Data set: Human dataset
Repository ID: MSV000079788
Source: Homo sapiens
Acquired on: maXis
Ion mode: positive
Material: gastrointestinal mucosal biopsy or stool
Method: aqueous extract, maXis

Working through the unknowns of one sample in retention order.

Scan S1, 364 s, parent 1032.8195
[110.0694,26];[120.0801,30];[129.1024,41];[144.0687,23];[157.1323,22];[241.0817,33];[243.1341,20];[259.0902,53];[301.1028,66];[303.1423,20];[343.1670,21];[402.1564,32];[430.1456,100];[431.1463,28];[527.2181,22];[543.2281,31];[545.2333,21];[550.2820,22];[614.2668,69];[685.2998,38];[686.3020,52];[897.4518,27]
Formula: undetermined. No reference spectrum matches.

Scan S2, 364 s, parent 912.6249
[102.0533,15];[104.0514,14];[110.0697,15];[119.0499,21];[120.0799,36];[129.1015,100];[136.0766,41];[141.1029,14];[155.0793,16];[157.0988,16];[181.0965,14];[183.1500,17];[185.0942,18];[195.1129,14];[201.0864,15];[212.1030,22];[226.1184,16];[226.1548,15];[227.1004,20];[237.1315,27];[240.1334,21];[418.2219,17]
By mass alone: 141.1029 C7H13N2O+, 102.0533 C4H8NO2+. Formula: undetermined. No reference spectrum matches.

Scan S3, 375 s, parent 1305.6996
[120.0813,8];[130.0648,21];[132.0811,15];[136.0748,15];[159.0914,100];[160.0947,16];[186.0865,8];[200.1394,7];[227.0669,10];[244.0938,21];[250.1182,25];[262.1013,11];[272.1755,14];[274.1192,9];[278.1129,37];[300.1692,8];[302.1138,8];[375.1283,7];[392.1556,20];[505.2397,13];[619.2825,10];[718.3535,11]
By mass alone: 132.0811 C9H10N+, 130.0648 C9H8N+. Possible markers: 130.0648 (indole methylene). Formula: undetermined. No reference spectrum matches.

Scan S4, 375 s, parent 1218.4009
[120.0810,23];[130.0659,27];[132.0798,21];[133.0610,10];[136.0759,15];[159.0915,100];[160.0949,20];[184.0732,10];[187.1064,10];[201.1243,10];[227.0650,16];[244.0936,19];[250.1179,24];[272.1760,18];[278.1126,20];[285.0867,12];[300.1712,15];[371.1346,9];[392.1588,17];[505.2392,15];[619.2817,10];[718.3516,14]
By mass alone: 136.0759 C8H10NO+, 132.0798 C9H10N+. Formula: undetermined. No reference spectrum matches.

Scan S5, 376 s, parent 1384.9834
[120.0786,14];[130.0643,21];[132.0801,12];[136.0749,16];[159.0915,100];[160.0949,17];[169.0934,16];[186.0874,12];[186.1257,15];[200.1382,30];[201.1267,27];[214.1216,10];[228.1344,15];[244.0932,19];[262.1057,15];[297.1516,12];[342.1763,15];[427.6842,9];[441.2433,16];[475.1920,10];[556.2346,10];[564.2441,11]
By mass alone: 132.0801 C9H10N+, 130.0643 C9H8N+. Possible markers: 130.0643 (indole methylene). Formula: undetermined. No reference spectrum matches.

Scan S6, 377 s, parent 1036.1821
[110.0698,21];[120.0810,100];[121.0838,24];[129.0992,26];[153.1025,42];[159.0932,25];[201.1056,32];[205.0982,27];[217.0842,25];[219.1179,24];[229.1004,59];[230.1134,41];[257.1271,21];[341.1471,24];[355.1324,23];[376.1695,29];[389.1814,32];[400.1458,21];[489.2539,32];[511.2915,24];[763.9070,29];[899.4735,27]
By mass alone: 153.1025 C8H13N2O+. Formula: undetermined. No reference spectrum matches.

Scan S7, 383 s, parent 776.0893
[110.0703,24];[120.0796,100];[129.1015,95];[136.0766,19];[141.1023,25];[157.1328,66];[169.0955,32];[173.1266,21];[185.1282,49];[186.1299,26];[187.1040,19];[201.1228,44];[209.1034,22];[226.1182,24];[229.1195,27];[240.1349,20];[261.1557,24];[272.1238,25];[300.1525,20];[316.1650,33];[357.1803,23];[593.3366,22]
By mass alone: 141.1023 C7H13N2O+. Formula: undetermined. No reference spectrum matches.

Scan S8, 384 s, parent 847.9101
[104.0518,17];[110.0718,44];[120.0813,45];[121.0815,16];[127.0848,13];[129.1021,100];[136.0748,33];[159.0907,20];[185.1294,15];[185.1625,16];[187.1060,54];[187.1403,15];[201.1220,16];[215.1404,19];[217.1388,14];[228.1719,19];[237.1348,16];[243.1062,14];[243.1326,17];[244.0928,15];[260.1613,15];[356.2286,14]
By mass alone: 159.0907 C10H11N2+. Possible markers: 159.0907 (tryptophan immonium). Formula: undetermined. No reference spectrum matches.

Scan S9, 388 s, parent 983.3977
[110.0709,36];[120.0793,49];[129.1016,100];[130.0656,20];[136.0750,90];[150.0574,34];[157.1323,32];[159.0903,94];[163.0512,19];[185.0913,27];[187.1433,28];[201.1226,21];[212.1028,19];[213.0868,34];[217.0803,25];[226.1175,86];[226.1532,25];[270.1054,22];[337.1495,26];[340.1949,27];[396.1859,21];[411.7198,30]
By mass alone: 130.0656 C9H8N+. Possible markers: 130.0656 (indole methylene). Formula: undetermined. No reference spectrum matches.

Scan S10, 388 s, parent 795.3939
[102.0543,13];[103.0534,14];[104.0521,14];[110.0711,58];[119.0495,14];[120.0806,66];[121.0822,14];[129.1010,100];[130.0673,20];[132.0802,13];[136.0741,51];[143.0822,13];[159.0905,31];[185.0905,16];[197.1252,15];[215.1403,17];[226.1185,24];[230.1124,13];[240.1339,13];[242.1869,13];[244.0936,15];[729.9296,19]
By mass alone: 159.0905 C10H11N2+, 103.0534 C8H7+, 102.0543 C4H8NO2+. Possible markers: 159.0905 (tryptophan immonium). Formula: undetermined. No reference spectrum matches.

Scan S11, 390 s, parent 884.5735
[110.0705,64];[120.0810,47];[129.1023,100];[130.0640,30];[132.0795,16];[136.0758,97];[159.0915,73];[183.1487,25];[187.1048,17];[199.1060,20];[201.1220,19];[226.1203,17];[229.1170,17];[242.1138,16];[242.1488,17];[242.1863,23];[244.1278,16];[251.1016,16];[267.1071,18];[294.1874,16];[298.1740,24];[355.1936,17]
By mass alone: 136.0758 C8H10NO+. Possible markers: 136.0758 (tyrosine immonium). Formula: undetermined. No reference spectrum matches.

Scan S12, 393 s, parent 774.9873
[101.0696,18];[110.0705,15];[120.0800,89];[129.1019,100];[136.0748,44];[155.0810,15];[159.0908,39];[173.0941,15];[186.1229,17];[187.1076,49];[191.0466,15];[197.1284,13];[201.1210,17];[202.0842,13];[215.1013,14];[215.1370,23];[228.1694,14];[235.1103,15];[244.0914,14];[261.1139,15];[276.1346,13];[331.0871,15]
By mass alone: 159.0908 C10H11N2+, 101.0696 C4H9N2O+. Possible markers: 159.0908 (tryptophan immonium). Formula: undetermined. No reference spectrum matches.

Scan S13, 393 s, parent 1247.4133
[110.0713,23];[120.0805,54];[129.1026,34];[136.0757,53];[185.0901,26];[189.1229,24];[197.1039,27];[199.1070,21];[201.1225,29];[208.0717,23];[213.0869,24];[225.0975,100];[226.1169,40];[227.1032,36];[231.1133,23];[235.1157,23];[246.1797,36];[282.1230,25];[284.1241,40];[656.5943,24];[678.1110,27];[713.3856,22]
By mass alone: 136.0757 C8H10NO+. Possible markers: 136.0757 (tyrosine immonium). Formula: undetermined. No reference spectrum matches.

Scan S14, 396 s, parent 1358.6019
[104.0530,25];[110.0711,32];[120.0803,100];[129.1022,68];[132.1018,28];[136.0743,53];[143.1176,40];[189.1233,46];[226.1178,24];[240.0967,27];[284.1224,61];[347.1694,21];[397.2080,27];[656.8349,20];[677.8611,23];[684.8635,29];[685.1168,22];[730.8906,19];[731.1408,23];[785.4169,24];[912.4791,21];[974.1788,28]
Formula: undetermined. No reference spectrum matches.

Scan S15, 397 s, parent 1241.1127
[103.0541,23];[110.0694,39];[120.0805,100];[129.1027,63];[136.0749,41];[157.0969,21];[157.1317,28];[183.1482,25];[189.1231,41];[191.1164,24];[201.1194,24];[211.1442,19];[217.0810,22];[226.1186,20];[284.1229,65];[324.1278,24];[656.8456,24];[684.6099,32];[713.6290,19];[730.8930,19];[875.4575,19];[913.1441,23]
By mass alone: 103.0541 C8H7+. Formula: undetermined. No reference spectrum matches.
